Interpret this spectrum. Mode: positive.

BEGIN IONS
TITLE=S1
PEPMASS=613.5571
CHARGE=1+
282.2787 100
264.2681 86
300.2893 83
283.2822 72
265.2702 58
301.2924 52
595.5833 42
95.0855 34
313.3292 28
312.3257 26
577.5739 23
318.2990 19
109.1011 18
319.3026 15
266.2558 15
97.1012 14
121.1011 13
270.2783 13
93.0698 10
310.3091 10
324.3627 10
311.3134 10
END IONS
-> Fragments with one fitting formula: 121.1011 C9H13+, 109.1011 C8H13+, 97.1012 C7H13+, 95.0855 C7H11+, 93.0698 C7H9+. No formula scored well. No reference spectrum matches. Retention 60.9 min.

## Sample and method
Organism or sample type: Homo sapiens
MS platform: LTQ Orbitrap Velos
Sample metadata: treatment: icMERS-CoV infection; extract: MPLEx chloroform/methanol, organic phase; material: primary human airway epithelial cells; time: 0 h; method: lipidomics, positive mode, LTQ Orbitrap Velos, HSS T3 column
Data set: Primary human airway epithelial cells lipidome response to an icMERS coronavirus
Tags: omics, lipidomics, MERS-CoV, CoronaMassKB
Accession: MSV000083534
